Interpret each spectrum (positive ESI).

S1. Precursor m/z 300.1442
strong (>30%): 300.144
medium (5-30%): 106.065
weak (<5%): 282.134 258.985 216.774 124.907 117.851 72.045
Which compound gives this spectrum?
Formula candidates: C14H22NO6+, score 0.90. If right, neutral C14H21NO6, [M+H]+. Assuming C14H22NO6+: peaks explained: 106.065 C7H8N+, 72.045 C3H6NO+. Precursor loses H2O to 282.134. Elutes at 784 s.

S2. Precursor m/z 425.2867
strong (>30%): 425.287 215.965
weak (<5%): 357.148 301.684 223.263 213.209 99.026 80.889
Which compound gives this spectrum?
Tentative composition C22H42NaO6+. This ion alone may not settle the call. Elutes at 771 s.

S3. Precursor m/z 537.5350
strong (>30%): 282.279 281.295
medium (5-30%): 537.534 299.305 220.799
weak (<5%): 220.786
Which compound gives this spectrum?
[M+H]+ of C34H68N2O2; probably N-[2-(hexadecanoylamino)ethyl]hexadecanamide, CCCCCCCCCCCCCCCC(=O)NCCNC(=O)CCCCCCCCCCCCCCC or a near isomer. Elutes at 775 s.
Chance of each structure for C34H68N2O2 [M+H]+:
  72% N-[2-(hexadecanoylamino)ethyl]hexadecanamide, CCCCCCCCCCCCCCCC(=O)NCCNC(=O)CCCCCCCCCCCCCCC
  4% 2-hexyl-N-[2-(2-hexyldecanoylamino)ethyl]decanamide, CCCCCCCCC(CCCCCC)C(=O)NCCNC(=O)C(CCCCCC)CCCCCCCC
  24% something else

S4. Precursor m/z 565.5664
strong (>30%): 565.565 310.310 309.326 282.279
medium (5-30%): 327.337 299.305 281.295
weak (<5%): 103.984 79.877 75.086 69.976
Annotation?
[M+H]+ of C36H72N2O2; probably N-[2-(hexadecanoylamino)ethyl]octadecanamide, CCCCCCCCCCCCCCCCCC(=O)NCCNC(=O)CCCCCCCCCCCCCCC or a near isomer. Elutes at 772 s.
Chance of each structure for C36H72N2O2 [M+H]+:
  73% N-[2-(hexadecanoylamino)ethyl]octadecanamide, CCCCCCCCCCCCCCCCCC(=O)NCCNC(=O)CCCCCCCCCCCCCCC
  27% something else

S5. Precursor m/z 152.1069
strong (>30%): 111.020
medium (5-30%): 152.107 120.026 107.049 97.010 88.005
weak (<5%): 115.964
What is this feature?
Tentative composition C9H14NO+. Much of the strong signal is not assigned to this ion. Elutes at 775 s.

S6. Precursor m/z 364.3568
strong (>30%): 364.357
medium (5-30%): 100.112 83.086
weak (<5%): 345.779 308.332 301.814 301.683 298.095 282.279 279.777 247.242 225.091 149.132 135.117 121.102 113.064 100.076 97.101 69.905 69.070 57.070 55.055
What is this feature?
Peaks explained: 100.112 C6H14N+, 97.101 C7H13+, 83.086 C6H11+. Tentative composition C24H46NO+. Elutes at 783 s.

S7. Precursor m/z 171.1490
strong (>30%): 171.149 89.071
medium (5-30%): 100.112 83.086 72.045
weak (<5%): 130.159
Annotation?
Peaks explained: 89.071 C3H9N2O+, 72.045 C3H6NO+. Ion C9H19N2O+, likely [M+H]+ of C9H18N2O; structure open. Elutes at 779 s.
Chance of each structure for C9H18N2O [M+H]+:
  28% 3-Cyclohexyl-1,1-dimethylurea, CN(C)C(=O)NC1CCCCC1
  72% something else

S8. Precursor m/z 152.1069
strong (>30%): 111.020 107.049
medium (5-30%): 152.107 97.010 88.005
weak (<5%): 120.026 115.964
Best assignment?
Tentative composition C9H14NO+. Much of the strong signal is not assigned to this ion. Elutes at 781 s.

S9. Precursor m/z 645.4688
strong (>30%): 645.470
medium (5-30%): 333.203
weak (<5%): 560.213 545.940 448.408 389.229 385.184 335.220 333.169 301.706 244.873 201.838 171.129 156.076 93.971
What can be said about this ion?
Tentative composition C37H66NaO7+. This ion alone may not settle the call. Elutes at 766 s.

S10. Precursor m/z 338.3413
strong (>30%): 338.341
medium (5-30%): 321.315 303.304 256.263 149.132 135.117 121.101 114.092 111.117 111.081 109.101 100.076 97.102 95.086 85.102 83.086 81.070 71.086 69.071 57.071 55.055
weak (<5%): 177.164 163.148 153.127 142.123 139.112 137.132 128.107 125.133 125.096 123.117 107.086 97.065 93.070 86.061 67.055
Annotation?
Ion C22H44NO+, likely [M+H]+ of C22H43NO; structure open. Elutes at 782 s.

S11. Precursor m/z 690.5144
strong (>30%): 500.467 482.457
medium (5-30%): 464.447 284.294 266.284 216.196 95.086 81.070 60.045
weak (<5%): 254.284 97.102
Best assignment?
Fragment formulas: 500.467 C30H62NO4+, 482.457 C30H60NO3+. Probably HexCer 31:1;O4, C37H71NO10, as [M+H]+. Elutes at 785 s.

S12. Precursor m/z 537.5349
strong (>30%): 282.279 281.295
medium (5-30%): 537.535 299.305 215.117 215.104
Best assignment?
Fragment formulas: 299.305 C18H39N2O+, 282.279 C18H36NO+, 281.295 C18H37N2+. [M+H]+ of C34H68N2O2; probably N-[2-(hexadecanoylamino)ethyl]hexadecanamide, CCCCCCCCCCCCCCCC(=O)NCCNC(=O)CCCCCCCCCCCCCCC or a near isomer. Elutes at 782 s.
Chance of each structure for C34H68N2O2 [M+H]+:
  71% N-[2-(hexadecanoylamino)ethyl]hexadecanamide, CCCCCCCCCCCCCCCC(=O)NCCNC(=O)CCCCCCCCCCCCCCC
  4% 2-hexyl-N-[2-(2-hexyldecanoylamino)ethyl]decanamide, CCCCCCCCC(CCCCCC)C(=O)NCCNC(=O)C(CCCCCC)CCCCCCCC
  25% something else

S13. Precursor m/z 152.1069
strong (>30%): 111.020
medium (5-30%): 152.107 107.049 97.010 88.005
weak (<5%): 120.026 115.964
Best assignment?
Tentative composition C9H14NO+. Much of the strong signal is not assigned to this ion. Elutes at 768 s.

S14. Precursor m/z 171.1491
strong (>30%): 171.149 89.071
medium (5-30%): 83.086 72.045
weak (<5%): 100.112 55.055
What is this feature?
Fragment formulas: 100.112 C6H14N+, 89.071 C3H9N2O+, 83.086 C6H11+, 72.045 C3H6NO+. Ion C9H19N2O+, likely [M+H]+ of C9H18N2O; structure open. Elutes at 768 s.
Chance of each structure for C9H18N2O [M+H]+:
  28% 3-Cyclohexyl-1,1-dimethylurea, CN(C)C(=O)NC1CCCCC1
  72% something else

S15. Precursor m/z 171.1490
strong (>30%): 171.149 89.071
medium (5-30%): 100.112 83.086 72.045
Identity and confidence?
Ion C9H19N2O+, likely [M+H]+ of C9H18N2O; structure open. Elutes at 774 s.
Chance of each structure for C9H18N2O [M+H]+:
  28% 3-Cyclohexyl-1,1-dimethylurea, CN(C)C(=O)NC1CCCCC1
  72% something else

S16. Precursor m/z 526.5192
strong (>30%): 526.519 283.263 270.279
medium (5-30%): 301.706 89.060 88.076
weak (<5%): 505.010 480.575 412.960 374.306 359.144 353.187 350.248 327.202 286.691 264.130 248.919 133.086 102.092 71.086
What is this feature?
Assigned ions: 283.263 C18H35O2+, 270.279 C17H36NO+, 88.076 C4H10NO+. Tentative composition C33H68NO3+. Elutes at 769 s.

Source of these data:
Source given for the study: environmental samples
Preparation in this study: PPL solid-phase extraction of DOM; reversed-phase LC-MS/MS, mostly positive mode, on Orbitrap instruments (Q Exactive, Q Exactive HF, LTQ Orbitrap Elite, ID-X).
Extract: PPL solid-phase extraction
Method: laboratory 8
Material: algae extract 45% in marine DOM
Dataset: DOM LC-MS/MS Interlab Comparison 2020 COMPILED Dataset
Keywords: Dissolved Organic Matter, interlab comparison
